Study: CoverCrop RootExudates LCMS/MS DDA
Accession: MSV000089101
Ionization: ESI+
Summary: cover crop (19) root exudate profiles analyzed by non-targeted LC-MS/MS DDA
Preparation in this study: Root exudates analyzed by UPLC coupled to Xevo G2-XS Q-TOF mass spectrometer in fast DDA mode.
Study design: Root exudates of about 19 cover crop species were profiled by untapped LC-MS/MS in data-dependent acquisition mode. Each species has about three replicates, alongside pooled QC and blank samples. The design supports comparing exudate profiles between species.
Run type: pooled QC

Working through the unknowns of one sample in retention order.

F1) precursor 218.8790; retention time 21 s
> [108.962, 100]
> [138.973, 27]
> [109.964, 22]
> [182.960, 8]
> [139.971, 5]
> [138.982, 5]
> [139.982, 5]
Reads as inorganic or metal-containing ion. Confidence 0.80.

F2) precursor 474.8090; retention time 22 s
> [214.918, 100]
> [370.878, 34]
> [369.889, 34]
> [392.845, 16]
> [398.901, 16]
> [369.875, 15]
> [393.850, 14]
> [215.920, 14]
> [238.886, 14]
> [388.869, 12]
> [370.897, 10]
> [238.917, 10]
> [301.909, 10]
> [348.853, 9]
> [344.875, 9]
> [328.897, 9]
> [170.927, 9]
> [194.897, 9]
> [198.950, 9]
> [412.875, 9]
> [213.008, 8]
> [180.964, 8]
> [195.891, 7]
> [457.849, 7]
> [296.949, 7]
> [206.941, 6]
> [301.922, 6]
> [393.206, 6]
Reads as inorganic or metal-containing ion. Confidence 0.65.

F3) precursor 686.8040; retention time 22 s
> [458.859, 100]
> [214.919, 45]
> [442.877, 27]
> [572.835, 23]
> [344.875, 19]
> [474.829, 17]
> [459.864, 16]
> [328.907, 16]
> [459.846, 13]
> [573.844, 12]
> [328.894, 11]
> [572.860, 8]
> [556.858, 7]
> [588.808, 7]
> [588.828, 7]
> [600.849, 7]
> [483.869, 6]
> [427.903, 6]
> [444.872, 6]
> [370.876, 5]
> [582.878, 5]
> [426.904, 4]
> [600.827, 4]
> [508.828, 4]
Reads as inorganic or metal-containing ion. Confidence 0.65.

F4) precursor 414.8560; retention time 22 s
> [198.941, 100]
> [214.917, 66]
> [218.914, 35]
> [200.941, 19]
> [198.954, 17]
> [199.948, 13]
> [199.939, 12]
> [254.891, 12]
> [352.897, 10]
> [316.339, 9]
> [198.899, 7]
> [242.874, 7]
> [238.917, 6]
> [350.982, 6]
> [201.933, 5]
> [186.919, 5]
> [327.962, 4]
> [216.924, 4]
Reads as inorganic or metal-containing ion. Confidence 0.65.

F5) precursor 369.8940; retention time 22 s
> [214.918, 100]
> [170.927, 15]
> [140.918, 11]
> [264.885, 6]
Reads as inorganic or metal-containing ion. Confidence 0.80.

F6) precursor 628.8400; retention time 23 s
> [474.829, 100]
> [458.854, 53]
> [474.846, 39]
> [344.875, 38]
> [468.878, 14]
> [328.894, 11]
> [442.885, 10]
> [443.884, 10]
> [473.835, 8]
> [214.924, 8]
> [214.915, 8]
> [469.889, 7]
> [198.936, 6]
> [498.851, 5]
Reads as inorganic or metal-containing ion. Confidence 0.65.

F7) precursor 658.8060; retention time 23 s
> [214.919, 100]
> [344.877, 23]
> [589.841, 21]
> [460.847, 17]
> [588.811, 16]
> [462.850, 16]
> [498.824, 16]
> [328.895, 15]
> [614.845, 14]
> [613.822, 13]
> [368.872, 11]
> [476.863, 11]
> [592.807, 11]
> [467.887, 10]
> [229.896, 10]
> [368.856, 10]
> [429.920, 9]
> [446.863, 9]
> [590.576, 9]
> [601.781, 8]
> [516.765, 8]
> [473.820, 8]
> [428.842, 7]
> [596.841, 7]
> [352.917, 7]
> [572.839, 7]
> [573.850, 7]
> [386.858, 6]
Reads as inorganic or metal-containing ion. Confidence 0.65.

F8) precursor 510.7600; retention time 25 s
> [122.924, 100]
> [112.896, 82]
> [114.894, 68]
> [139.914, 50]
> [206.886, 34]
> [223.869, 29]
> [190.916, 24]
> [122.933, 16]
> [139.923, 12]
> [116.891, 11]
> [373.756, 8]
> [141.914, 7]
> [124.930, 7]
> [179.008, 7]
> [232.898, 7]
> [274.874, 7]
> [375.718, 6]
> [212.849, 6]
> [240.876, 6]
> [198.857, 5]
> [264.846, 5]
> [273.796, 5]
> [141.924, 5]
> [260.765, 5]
Reads as inorganic or metal-containing ion. Confidence 0.65.

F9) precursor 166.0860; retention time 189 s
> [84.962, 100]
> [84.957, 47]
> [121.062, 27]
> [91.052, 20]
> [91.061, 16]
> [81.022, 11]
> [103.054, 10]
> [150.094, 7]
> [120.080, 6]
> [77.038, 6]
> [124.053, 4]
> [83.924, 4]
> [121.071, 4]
Fragments: 120.080 C8H10N+, 103.054 C8H7+. Ion formula probably C9H12NO2+. Some main peaks are unassigned, so the spectrum may be mixed.

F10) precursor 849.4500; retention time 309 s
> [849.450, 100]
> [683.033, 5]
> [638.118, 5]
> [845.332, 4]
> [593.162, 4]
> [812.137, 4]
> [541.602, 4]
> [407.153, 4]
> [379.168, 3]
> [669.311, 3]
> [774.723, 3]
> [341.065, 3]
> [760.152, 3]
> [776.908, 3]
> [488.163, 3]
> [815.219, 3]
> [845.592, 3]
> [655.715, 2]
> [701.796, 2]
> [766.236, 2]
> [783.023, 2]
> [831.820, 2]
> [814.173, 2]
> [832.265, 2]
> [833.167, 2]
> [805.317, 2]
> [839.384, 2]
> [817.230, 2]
Ion formula probably C36H74KO19+. This ion alone may not settle the call.

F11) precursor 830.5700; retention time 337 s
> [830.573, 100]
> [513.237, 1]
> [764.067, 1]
Ion formula probably C48H81NO8P+. A better scan would help confirm this.

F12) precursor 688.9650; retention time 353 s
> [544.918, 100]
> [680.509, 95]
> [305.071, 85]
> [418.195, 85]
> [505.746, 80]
Reads as inorganic or metal-containing ion. Confidence 0.65.

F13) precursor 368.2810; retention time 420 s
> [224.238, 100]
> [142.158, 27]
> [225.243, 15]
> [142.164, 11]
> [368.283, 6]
Main product ions: 224.238 C15H30N+, 142.158 C9H20N+. Ion formula probably C21H38NO4+. Confidence 0.60.

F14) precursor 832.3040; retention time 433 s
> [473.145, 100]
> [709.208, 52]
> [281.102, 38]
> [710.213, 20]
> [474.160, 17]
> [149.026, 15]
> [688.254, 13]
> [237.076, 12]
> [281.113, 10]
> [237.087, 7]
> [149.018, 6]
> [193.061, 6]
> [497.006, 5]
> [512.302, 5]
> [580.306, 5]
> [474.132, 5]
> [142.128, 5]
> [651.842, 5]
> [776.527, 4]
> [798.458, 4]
C40H50NO18+; most likely C40H46O18 as [M+NH4]+. No structure assigned. A better scan would help confirm this. Confidence 0.76.
Candidates for C40H46O18 [M+NH4]+, with the chance of each: O=C(OCCOCCO)c1ccc(C(=O)OCCOCCOC(=O)c2ccc(C(=O)OCCOCCOC(=O)c3ccc(C(=O)OCCOCCO)cc3)cc2)cc1 (27%); O=C(OCCOCCOCCO)c1ccc(C(=O)OCCOC(=O)c2ccc(C(=O)OCCOC(=O)c3ccc(C(=O)OCCOCCOCCO)cc3)cc2)cc1 (in silico) (3%); other (70%)

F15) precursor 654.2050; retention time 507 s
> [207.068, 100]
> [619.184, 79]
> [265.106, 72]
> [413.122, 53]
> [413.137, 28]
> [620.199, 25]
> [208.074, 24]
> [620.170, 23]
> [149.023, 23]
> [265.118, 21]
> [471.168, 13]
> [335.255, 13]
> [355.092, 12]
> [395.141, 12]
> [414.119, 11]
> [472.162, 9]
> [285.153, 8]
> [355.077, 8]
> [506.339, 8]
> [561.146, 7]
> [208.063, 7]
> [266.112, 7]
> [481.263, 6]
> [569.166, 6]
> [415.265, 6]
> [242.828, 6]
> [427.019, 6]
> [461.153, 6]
Ion formula probably C29H36NO16+. This ion alone may not settle the call. Confidence 0.67.

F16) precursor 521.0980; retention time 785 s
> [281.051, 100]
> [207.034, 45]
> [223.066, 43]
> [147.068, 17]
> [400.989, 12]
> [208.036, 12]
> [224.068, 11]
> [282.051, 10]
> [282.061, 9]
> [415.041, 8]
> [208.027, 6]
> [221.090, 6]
Reads as siloxane background ion. Confidence 0.95.

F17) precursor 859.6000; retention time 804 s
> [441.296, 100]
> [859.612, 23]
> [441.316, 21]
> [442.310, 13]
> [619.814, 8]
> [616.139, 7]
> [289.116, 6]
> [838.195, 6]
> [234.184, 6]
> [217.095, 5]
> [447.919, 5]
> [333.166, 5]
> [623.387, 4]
Ion formula C52H84NaO8+; adduct and structure open. A better scan would help confirm this. Confidence 0.91.

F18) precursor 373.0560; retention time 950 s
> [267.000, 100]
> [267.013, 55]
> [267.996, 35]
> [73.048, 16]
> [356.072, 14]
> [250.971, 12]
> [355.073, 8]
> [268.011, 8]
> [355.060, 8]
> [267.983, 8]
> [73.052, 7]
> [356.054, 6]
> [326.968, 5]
Reads as siloxane background ion. A better scan would help confirm this. Confidence 0.93.
